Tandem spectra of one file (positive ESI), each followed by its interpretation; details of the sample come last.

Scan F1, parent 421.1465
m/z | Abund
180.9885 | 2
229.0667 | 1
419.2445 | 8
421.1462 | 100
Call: Ion formula probably C19H26NaO9+. A better scan would help confirm this. Elutes at 4.5 min.

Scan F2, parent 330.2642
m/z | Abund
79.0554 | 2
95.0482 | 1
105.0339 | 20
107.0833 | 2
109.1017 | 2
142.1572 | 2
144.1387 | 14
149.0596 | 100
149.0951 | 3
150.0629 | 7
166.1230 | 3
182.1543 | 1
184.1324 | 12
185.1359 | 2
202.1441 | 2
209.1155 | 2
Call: Ion formula probably C18H36NO4+. (p = 0.50). Elutes at 4.5 min.
Peaks: 105.0339: C7H5O+; 144.1387: C8H18NO+; 149.0596: C9H9O2+; 184.1324: C10H18NO2+

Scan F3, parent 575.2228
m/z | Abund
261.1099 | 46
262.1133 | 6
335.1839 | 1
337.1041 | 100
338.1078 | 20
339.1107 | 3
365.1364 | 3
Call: Ion formula probably C31H36NaO9+. (p = 0.60). Elutes at 4.5 min.

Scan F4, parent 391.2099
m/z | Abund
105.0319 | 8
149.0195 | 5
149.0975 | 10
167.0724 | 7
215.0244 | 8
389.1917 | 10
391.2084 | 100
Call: Ion formula probably C20H32NaO6+. (p = 0.51). Elutes at 4.6 min.
Peaks: 149.0195: C6H6NaO3+; 149.0975: C10H13O+; 167.0724: C9H11O3+; 391.2084: C20H32NaO6+ (precursor)

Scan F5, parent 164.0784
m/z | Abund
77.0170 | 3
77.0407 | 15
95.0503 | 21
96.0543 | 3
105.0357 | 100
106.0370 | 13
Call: Ion formula probably C10H11O2+. The selected precursor is its M+1 isotope peak. Elutes at 4.6 min.

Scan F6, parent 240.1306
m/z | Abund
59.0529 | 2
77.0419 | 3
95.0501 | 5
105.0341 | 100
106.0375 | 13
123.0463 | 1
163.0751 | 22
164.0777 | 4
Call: C13H19O4+; most likely C13H18O4 as [M+H]+. No structure assigned. Class: Benzene and substituted derivatives. The selected precursor is its M+1 isotope peak. (p = 0.90). Elutes at 4.6 min.

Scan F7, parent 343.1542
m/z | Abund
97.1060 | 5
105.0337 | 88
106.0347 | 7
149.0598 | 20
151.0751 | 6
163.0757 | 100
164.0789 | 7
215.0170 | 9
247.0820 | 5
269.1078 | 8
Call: Tentatively Di(propylene glycol) dibenzoate, CC(COCC(C)OC(=O)c1ccccc1)OC(=O)c1ccccc1 (C20H22O5, [M+H]+). Class: Benzene and substituted derivatives. (p = 0.59). Elutes at 4.7 min.
Peaks: 105.0337: C7H5O+; 149.0598: C9H9O2+; 151.0751: C9H11O2+; 163.0757: C10H11O2+
Candidates for C20H22O5 [M+H]+, with the chance of each: Di(propylene glycol) dibenzoate, CC(COCC(C)OC(=O)c1ccccc1)OC(=O)c1ccccc1, p=59%; 2-(2-benzoyloxypropoxy)propyl benzoate, CC(COC(=O)c1ccccc1)OCC(C)OC(=O)c1ccccc1, p=11%; 3-(3-benzoyloxypropoxy)propyl benzoate, O=C(OCCCOCCCOC(=O)c1ccccc1)c1ccccc1, p=10%; 2-(1-benzoyloxypropan-2-yloxy)propyl benzoate, CC(COC(=O)c1ccccc1)OC(C)COC(=O)c1ccccc1, p=9%; something else, p=11%

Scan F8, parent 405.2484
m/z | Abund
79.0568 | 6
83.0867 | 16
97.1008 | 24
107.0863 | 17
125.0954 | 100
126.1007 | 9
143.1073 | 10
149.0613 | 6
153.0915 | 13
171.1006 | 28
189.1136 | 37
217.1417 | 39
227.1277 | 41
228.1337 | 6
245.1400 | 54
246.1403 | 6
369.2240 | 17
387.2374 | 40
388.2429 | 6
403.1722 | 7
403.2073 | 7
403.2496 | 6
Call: Ion formula probably C20H37O8+. Elutes at 4.7 min.
Peaks: 83.0867: C6H11+; 97.1008: C7H13+; 107.0863: C8H11+; 125.0954: C8H13O+; 143.1073: C8H15O2+; 149.0613: C9H9O2+; 153.0915: C9H13O2+; 171.1006: C9H15O3+; 189.1136: C9H17O4+; 217.1417: C11H21O4+; 227.1277: C12H19O4+; 245.1400: C12H21O5+; 369.2240: C20H33O6+ (loss of 2 H2O); 387.2374: C20H35O7+ (loss of H2O)

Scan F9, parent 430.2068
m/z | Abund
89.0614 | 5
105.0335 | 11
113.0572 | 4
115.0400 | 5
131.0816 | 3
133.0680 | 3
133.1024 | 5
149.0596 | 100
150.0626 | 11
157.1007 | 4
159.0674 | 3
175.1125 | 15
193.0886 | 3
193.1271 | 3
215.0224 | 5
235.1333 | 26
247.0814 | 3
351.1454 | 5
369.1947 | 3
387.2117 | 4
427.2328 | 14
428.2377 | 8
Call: C20H32NO9+; most likely C20H28O9 as [M+NH4]+. No structure assigned. Class: Benzene and substituted derivatives. (p = 0.89). Elutes at 4.8 min.
Peaks: 89.0614: C4H9O2+; 105.0335: C7H5O+; 115.0400: C5H7O3+; 133.1024: C10H13+; 149.0596: C9H9O2+; 157.1007: C12H13+; 175.1125: C12H15O+; 235.1333: C14H19O3+; 351.1454: C18H23O7+ (loss of C2H9NO2)

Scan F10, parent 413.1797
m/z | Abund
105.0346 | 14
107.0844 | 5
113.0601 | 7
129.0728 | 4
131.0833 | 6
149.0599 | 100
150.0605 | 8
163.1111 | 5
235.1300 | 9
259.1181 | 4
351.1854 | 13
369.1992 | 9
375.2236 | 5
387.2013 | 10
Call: Ion formula probably C20H29O9+. (p = 0.66). Elutes at 4.8 min.
Peaks: 105.0346: C7H5O+; 107.0844: C8H11+; 113.0601: C6H9O2+; 149.0599: C9H9O2+; 163.1111: C11H15O+; 259.1181: C12H19O6+

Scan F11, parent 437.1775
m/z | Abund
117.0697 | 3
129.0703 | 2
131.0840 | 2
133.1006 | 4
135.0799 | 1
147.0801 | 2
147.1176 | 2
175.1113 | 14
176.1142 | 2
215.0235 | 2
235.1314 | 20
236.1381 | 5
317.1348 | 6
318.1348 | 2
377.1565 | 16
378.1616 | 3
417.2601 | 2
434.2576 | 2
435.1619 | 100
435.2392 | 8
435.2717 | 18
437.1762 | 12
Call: C20H30NaO9+; most likely C20H30O9 as [M+Na]+. No structure assigned. Elutes at 4.8 min.

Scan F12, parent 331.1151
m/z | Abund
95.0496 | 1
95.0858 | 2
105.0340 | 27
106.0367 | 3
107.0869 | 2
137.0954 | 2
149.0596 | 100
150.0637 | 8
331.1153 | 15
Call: C16H20NaO6+; most likely C16H20O6 as [M+Na]+. No structure assigned. (p = 0.84). Elutes at 4.8 min.
Peaks: 105.0340: C7H5O+; 149.0596: C9H9O2+; 331.1153: C16H20NaO6+ (precursor)
Candidates for C16H20O6 [M+Na]+, with the chance of each: 2-[2-(2-prop-2-enoyloxyethoxy)ethoxy]ethyl benzoate, C=CC(=O)OCCOCCOCCOC(=O)c1ccccc1, p=9%; CCOC(=O)CC1(C2(c3ccccc3)OCCO2)OCCO1, p=8%; something else, p=83%

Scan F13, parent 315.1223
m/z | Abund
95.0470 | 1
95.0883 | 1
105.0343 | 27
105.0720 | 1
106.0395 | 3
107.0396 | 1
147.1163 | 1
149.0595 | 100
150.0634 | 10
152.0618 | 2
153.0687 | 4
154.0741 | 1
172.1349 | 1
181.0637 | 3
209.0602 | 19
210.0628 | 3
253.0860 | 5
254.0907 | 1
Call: Tentatively Diethylene glycol dibenzoate, O=C(OCCOCCOC(=O)c1ccccc1)c1ccccc1 (C18H18O5, [M+H]+). Class: Benzene and substituted derivatives. (p = 0.52). Elutes at 4.9 min.
Peaks: 105.0343: C7H5O+; 149.0595: C9H9O2+; 153.0687: C12H9+; 209.0602: C14H9O2+; 253.0860: C16H13O3+ (loss of C2H6O2)
Candidates for C18H18O5 [M+H]+, with the chance of each: Diethylene glycol dibenzoate, O=C(OCCOCCOC(=O)c1ccccc1)c1ccccc1, p=52%; O=C(OCCOCCO)c1ccc(C(=O)c2ccccc2)cc1 (in silico), p=8%; something else, p=40%

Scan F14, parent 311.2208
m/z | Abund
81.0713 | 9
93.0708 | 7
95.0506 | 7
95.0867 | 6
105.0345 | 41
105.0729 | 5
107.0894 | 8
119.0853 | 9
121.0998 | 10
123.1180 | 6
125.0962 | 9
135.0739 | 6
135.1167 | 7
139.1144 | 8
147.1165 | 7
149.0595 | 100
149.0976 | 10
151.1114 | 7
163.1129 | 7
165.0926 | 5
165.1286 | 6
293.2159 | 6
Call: C18H31O4+; most likely C18H30O4 as [M+H]+. No structure assigned. (p = 0.74). Elutes at 4.9 min.
Peaks: 81.0713: C6H9+; 93.0708: C7H9+; 95.0506: C6H7O+; 95.0867: C7H11+; 105.0345: C7H5O+; 119.0853: C9H11+; 121.0998: C9H13+; 123.1180: C9H15+; 125.0962: C8H13O+; 135.1167: C10H15+; 147.1165: C11H15+; 149.0595: C9H9O2+; 149.0976: C10H13O+; 151.1114: C10H15O+; 163.1129: C11H15O+; 165.0926: C10H13O2+; 165.1286: C11H17O+

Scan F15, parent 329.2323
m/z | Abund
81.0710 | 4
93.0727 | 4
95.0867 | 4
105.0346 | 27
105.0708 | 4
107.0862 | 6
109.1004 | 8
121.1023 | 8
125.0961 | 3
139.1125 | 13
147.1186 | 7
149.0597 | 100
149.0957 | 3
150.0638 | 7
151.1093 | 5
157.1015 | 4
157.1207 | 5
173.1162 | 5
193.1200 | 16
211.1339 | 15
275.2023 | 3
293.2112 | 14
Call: C18H33O5+; most likely C18H32O5 as [M+H]+. No structure assigned. (p = 0.81). Elutes at 5.0 min.
Peaks: 81.0710: C6H9+; 105.0346: C7H5O+; 107.0862: C8H11+; 109.1004: C8H13+; 121.1023: C9H13+; 139.1125: C9H15O+; 147.1186: C11H15+; 149.0597: C9H9O2+; 157.1207: C9H17O2+; 173.1162: C9H17O3+; 211.1339: C12H19O3+; 293.2112: C18H29O3+ (loss of 2 H2O)

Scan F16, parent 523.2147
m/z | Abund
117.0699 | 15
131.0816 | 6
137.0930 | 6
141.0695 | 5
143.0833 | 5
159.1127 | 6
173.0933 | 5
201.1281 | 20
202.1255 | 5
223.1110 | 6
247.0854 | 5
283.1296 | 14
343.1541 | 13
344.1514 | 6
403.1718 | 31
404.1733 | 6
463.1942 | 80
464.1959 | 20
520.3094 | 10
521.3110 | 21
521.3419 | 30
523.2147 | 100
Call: C24H36NaO11+; most likely C24H36O11 as [M+Na]+. No structure assigned. (p = 0.73). Elutes at 5.0 min.
Peaks: 117.0699: C9H9+; 137.0930: C7H14NaO+; 173.0933: C10H14NaO+; 201.1281: C14H17O+; 283.1296: C16H20NaO3+; 343.1541: C18H24NaO5+; 463.1942: C22H32NaO9+ (loss of C2H4O2); 523.2147: C24H36NaO11+ (precursor)

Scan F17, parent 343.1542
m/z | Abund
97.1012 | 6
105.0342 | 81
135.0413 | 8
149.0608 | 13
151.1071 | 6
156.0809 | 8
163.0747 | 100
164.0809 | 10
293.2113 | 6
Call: Tentatively Di(propylene glycol) dibenzoate, CC(COCC(C)OC(=O)c1ccccc1)OC(=O)c1ccccc1 (C20H22O5, [M+H]+). Class: Benzene and substituted derivatives. (p = 0.60). Elutes at 5.0 min.
Peaks: 97.1012: C7H13+; 105.0342: C7H5O+; 149.0608: C9H9O2+; 163.0747: C10H11O2+
Candidates for C20H22O5 [M+H]+, with the chance of each: Di(propylene glycol) dibenzoate, CC(COCC(C)OC(=O)c1ccccc1)OC(=O)c1ccccc1, p=60%; 2-(2-benzoyloxypropoxy)propyl benzoate, CC(COC(=O)c1ccccc1)OCC(C)OC(=O)c1ccccc1, p=11%; 3-(3-benzoyloxypropoxy)propyl benzoate, O=C(OCCCOCCCOC(=O)c1ccccc1)c1ccccc1, p=10%; 2-(1-benzoyloxypropan-2-yloxy)propyl benzoate, CC(COC(=O)c1ccccc1)OC(C)COC(=O)c1ccccc1, p=9%; something else, p=10%

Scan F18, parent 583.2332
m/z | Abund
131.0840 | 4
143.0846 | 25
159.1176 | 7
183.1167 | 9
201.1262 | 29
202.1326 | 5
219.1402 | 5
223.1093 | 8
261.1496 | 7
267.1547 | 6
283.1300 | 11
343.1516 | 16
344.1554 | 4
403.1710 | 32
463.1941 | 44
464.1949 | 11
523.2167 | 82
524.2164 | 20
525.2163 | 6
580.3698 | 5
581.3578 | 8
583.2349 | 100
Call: C26H40NaO13+; most likely C26H40O13 as [M+Na]+. No structure assigned. (p = 0.73). Elutes at 5.0 min.
Peaks: 159.1176: C12H15+; 219.1402: C14H19O2+; 223.1093: C14H16NaO+; 267.1547: C13H24NaO4+; 343.1516: C18H24NaO5+; 403.1710: C20H28NaO7+; 523.2167: C24H36NaO11+ (loss of C2H4O2); 583.2349: C26H40NaO13+ (precursor)

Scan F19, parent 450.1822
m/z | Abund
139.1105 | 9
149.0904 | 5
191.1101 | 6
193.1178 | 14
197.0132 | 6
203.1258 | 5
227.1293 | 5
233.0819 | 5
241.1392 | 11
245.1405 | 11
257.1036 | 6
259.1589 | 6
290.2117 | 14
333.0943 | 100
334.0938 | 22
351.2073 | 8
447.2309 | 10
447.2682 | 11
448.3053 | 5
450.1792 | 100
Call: Ion formula probably C21H30NaO9+. The selected precursor is its M+1 isotope peak. (p = 0.58). Elutes at 5.0 min.

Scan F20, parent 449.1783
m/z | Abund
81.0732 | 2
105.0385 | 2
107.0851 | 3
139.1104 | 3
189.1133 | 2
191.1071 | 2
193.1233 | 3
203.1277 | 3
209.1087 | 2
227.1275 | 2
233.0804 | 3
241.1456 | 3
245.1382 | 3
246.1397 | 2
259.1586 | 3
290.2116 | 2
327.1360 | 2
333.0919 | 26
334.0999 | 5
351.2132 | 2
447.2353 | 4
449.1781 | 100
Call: Ion formula probably C21H30NaO9+. A better scan would help confirm this. (p = 0.88). Elutes at 5.1 min.
Peaks: 189.1133: C9H17O4+; 191.1071: C12H15O2+; 193.1233: C12H17O2+; 203.1277: C10H19O4+; 241.1456: C13H21O4+; 333.0919: C15H18NaO7+; 449.1781: C21H30NaO9+ (precursor)

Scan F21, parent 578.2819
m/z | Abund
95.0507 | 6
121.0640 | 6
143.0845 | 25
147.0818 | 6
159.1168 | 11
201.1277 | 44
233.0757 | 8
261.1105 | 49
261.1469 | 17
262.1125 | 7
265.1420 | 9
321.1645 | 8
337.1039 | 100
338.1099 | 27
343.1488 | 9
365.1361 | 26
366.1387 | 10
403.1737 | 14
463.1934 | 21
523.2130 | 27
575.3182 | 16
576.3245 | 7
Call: Ion formula C26H44NO13+; adduct and structure open. A better scan would help confirm this. (p = 0.91). Elutes at 5.1 min.
Peaks: 95.0507: C6H7O+; 121.0640: C8H9O+; 143.0845: C11H11+; 147.0818: C10H11O+; 159.1168: C12H15+; 201.1277: C14H17O+; 261.1105: C15H17O4+; 261.1469: C16H21O3+; 265.1420: C15H21O4+; 463.1934: C24H31O9+

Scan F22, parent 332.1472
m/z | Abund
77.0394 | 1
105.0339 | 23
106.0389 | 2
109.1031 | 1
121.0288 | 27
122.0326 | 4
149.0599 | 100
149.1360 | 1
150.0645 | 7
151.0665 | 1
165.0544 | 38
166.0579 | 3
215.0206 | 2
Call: [M+NH4]+ of C18H18O5, probably Diethylene glycol dibenzoate, O=C(OCCOCCOC(=O)c1ccccc1)c1ccccc1. Class: Benzene and substituted derivatives. A better scan would help confirm this. (p = 0.84). Elutes at 5.2 min.
Peaks: 105.0339: C7H5O+ benzoyl; 121.0288: C7H5O2+ (piece *OC(=O)c1ccccc1); 149.0599: C9H9O2+ (piece *CCOC(=O)c1ccccc1); 165.0544: C9H9O3+ (piece *OCCOC(=O)c1ccccc1)
Candidates for C18H18O5 [M+NH4]+, with the chance of each: Diethylene glycol dibenzoate, O=C(OCCOCCOC(=O)c1ccccc1)c1ccccc1, p=84%; something else, p=16%

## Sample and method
Sample origin: Homo sapiens
MS platform: maXis
Preparation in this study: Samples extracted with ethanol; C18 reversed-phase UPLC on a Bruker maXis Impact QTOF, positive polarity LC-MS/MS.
Material: skin swab
Clinical group: healthy late preterm infant
Method: C18 RP-UPLC maXis Impact positive mode
